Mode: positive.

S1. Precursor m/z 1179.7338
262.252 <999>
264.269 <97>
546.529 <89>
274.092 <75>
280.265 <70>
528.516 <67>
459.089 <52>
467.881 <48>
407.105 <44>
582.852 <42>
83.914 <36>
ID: Tentatively GM3 d20:1/16:1, CCCCCCCCCC=CCCCCC(=O)NC(COC1OC(CO)C(OC2OC(CO)C(O)C(OC3(C(=O)O)CC(O)C(NC(C)=O)C(C(O)C(O)CO)O3)C2O)C(O)C1O)C(O)C=CCCCCCCCCCCCCCCC or a related isomer (C59H106N2O21, [M+H]+). Likely class: Sphingolipids. (p = 0.52). Retention time: 13.6 min. Energy setting: 27.5.
Assigned peaks: m/z 274.092 C11H16NO7+; m/z 264.269 C18H34N+; m/z 262.252 C18H32N+

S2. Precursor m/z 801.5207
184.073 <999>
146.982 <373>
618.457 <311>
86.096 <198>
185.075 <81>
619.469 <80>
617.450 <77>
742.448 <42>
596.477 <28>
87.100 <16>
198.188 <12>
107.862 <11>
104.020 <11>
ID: Ion formula probably C44H76NNaO8P+. Likely class: Glycerophospholipids. The selected precursor is its M+1 isotope peak. (p = 0.78). Retention time: 13.7 min. Energy setting: 27.5.

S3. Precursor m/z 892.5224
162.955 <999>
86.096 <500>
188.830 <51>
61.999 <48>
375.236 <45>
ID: Likely the lipid PC 42:10 (C50H80NO8P, [M+K]+). This ion alone may not settle the call. (p = 0.71). Retention time: 13.7 min. Energy setting: 27.5.
Assigned peaks: m/z 162.955 C2H5KO4P+; m/z 86.096 C5H12N+

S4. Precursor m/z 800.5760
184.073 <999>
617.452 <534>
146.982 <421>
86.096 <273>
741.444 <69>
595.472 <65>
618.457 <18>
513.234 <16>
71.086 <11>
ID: Likely formula C44H82NO9P ([M+H]+, ion C44H83NO9P+). Likely class: Glycerophospholipids. (p = 0.74) The spectrum may be mixed. Retention time: 13.7 min. Energy setting: 27.5.
Assigned peaks: m/z 617.452 C34H66O7P+ loss of C10H17NO2; m/z 86.096 C5H12N+

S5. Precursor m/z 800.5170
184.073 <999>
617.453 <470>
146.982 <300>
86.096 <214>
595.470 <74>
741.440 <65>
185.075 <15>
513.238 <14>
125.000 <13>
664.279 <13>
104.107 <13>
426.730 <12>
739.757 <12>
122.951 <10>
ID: Ion formula probably C44H76NNaO8P+. Likely class: Glycerophospholipids. (p = 0.81). Retention time: 13.7 min. Energy setting: 27.5.
Assigned peaks: m/z 146.982 C2H5NaO4P+; m/z 86.096 C5H12N+

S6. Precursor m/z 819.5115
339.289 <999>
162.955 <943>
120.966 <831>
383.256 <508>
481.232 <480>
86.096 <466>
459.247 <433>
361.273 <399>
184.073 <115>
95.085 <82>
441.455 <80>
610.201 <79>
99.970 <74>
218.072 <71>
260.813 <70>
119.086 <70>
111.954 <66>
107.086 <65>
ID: Fragments with one fitting formula: 107.086 C8H11+, 86.096 C5H12N+. No confident formula. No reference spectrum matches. Retention time: 13.7 min. Energy setting: 27.5.

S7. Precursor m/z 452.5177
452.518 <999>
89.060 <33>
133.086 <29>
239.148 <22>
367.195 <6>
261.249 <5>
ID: Fragments with one fitting formula: 133.086 C6H13O3+, 89.060 C4H9O2+. Often a marker: 133.086 (polyethylene glycol unit), 89.060 (polyethylene glycol unit); isomers are possible. No confident formula. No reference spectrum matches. Retention time: 13.8 min. Energy setting: 27.5.

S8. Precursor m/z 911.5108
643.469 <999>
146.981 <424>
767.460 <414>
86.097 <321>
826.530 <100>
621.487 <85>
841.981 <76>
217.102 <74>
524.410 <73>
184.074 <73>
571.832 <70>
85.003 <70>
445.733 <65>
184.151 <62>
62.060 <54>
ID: Fragments with one fitting formula: 86.097 C5H12N+, 62.060 C2H8NO+. No confident formula. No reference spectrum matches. Retention time: 13.8 min. Energy setting: 27.5.

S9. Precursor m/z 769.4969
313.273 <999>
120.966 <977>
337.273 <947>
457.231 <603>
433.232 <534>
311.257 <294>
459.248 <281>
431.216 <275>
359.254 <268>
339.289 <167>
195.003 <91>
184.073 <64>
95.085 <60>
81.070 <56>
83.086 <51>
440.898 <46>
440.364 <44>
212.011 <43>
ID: Ion formula probably C40H75NaO10P+. Retention time: 13.8 min. Energy setting: 27.5.
Assigned peaks: m/z 459.248 C21H41NaO7P+; m/z 457.231 C21H39NaO7P+; m/z 433.232 C19H39NaO7P+; m/z 431.216 C19H37NaO7P+; m/z 359.254 C21H36NaO3+; m/z 339.289 C21H39O3+; m/z 337.273 C21H37O3+; m/z 313.273 C19H37O3+; m/z 311.257 C19H35O3+; m/z 195.003 C3H9NaO6P+; m/z 95.085 C7H11+; m/z 83.086 C6H11+; m/z 81.070 C6H9+

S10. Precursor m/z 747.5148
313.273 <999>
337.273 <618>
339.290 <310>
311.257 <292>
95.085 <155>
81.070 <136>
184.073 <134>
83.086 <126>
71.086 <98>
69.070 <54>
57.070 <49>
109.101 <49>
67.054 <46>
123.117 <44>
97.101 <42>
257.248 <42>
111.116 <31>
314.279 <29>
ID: Likely formula C40H75O10P ([M+H]+, ion C40H76O10P+). Likely class: Glycerophospholipids. (p = 0.74). Retention time: 13.9 min. Energy setting: 27.5.
Assigned peaks: m/z 339.290 C21H39O3+; m/z 337.273 C21H37O3+; m/z 313.273 C19H37O3+; m/z 311.257 C19H35O3+; m/z 257.248 C16H33O2+; m/z 123.117 C9H15+; m/z 109.101 C8H13+; m/z 97.101 C7H13+; m/z 95.085 C7H11+; m/z 83.086 C6H11+; m/z 81.070 C6H9+; m/z 71.086 C5H11+; m/z 69.070 C5H9+; m/z 67.054 C5H7+; m/z 57.070 C4H9+

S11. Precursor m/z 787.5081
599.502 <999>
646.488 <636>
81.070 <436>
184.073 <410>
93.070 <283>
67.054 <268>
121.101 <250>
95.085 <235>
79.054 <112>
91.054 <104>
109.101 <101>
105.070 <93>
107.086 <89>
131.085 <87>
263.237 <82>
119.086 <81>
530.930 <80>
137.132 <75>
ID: Ion formula C45H73NO8P+; adduct and structure open. Likely class: Glycerophospholipids. The selected precursor is its M+1 isotope peak. (p = 0.98). Retention time: 13.9 min. Energy setting: 27.5.

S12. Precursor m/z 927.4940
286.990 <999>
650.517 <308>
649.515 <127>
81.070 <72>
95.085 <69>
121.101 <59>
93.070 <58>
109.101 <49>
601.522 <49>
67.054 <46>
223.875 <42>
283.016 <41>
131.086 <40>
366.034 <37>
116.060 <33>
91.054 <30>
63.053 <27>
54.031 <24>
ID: Fragments with one fitting formula: 121.101 C9H13+, 95.085 C7H11+, 93.070 C7H9+, 81.070 C6H9+. No confident formula. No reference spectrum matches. Retention time: 13.9 min. Energy setting: 27.5.

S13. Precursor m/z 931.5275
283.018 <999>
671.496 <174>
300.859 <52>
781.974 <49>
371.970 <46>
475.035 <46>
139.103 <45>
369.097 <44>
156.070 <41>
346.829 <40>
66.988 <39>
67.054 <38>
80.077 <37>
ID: Likely formula C49H81O13P ([M+Na]+, ion C49H81NaO13P+). (p = 0.76). Retention time: 13.9 min. Energy setting: 27.5.
Assigned peaks: m/z 671.496 C36H73NaO7P+; m/z 369.097 C20H17O7+; m/z 283.018 C6H13NaO9P+

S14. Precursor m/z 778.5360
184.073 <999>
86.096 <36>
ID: Likely the lipid PC 36:6 (C44H76NO8P, [M+H]+). This scan alone may not settle the call. (p = 0.80). Retention time: 13.9 min. Energy setting: 27.5.

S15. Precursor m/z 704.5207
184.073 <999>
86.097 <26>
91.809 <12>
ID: Likely formula C38H74NO8P ([M+H]+, ion C38H75NO8P+). Likely class: Glycerophospholipids. (p = 1.00). Retention time: 14.0 min. Energy setting: 27.5.

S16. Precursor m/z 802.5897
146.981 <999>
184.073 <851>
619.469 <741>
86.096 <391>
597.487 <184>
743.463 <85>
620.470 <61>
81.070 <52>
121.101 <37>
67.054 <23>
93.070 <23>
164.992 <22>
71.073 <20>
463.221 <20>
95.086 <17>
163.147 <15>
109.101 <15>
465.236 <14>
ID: Fragments with one fitting formula: 86.096 C5H12N+, 81.070 C6H9+. No confident formula. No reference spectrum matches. The spectrum may be mixed. Retention time: 14.0 min. Energy setting: 27.5.

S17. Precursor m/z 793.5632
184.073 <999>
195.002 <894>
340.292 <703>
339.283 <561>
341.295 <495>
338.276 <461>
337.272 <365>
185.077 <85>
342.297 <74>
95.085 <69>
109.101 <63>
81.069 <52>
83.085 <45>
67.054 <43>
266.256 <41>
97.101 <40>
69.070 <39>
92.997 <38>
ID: Fragments with one fitting formula: 109.101 C8H13+, 95.085 C7H11+, 81.069 C6H9+. No confident formula. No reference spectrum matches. Retention time: 14.0 min. Energy setting: 27.5.

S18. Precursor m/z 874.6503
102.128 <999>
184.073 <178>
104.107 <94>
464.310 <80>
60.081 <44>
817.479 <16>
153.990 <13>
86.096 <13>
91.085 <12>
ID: Fragments with one fitting formula: 104.107 C5H14NO+, 102.128 C6H16N+. No confident formula. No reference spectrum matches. Retention time: 14.1 min. Energy setting: 27.5.

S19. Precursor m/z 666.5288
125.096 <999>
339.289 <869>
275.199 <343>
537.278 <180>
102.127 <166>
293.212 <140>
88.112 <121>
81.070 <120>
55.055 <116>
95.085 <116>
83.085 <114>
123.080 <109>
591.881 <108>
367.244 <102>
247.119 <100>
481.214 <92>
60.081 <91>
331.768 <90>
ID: Candidate ion formulas, none certain: C39H72NO7+ (score 0.85, explains 75%). Under C39H72NO7+: main product ions: 339.289 C21H39O3+, 275.199 C18H27O2+, 125.096 C8H13O+, 123.080 C8H11O+, 102.127 C6H16N+, 95.085 C7H11+, 88.112 C5H14N+, 83.085 C6H11+, 81.070 C6H9+, 60.081 C3H10N+, 55.055 C4H7+. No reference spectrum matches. Retention time: 14.1 min. Energy setting: 27.5.

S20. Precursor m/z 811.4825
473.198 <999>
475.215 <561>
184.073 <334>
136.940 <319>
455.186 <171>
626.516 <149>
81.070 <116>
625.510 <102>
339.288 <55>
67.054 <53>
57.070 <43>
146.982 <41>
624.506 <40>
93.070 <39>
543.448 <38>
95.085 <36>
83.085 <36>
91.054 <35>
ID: Fragments with one fitting formula: 81.070 C6H9+, 67.054 C5H7+. No confident formula. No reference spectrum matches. Retention time: 14.2 min. Energy setting: 27.5.

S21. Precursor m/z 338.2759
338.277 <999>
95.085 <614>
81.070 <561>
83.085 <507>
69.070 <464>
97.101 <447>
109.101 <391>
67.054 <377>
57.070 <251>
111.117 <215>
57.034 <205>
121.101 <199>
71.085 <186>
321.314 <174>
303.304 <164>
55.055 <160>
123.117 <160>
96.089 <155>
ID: Tentatively the lipid MG 18:2 (C21H38O4, [M+H-H2O]+). The selected precursor is its M+1 isotope peak. (p = 0.65). Retention time: 14.2 min. Energy setting: 27.5.

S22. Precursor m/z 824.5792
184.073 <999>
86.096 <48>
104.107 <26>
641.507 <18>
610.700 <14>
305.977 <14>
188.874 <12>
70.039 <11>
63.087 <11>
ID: Likely the lipid PC 38:5;O (C46H82NO9P, [M+H]+). (p = 0.89). Retention time: 14.2 min. Energy setting: 27.5.
Assigned peaks: m/z 86.096 C5H12N+

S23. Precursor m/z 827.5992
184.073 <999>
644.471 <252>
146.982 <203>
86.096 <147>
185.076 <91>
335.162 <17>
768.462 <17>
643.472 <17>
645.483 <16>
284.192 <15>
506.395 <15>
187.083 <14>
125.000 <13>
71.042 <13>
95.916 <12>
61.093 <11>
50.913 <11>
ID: Likely the lipid PC 38:4;O (C46H84NO9P, [M+H]+). The selected precursor is its M+1 isotope peak. (p = 0.70) The spectrum may be mixed. Retention time: 14.2 min. Energy setting: 27.5.

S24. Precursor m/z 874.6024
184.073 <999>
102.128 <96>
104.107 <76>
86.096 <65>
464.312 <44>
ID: Fragments with one fitting formula: 104.107 C5H14NO+, 102.128 C6H16N+, 86.096 C5H12N+. No confident formula. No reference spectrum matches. Retention time: 14.2 min. Energy setting: 27.5.

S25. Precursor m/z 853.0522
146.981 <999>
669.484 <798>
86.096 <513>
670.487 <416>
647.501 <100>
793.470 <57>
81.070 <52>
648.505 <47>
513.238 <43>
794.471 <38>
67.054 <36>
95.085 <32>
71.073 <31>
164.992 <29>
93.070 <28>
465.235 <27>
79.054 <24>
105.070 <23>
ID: Fragments with one fitting formula: 86.096 C5H12N+, 81.070 C6H9+. Often a marker: 86.096 (leucine or isoleucine immonium); isomers are possible. No confident formula. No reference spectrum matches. The spectrum may be mixed. Retention time: 14.2 min. Energy setting: 27.5.

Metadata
Instrument: Thermo Q Exactive Orbitrap
Sample metadata: run type: pooled QC; method: positive mode; chromatography: Reversed phase; Imtakt Cadenza CD-C18 (150 x 2.1mm, 3um); genotype: CHCHD10 S55L Het; sample source: Heart; treatment: Control Diet
Dataset: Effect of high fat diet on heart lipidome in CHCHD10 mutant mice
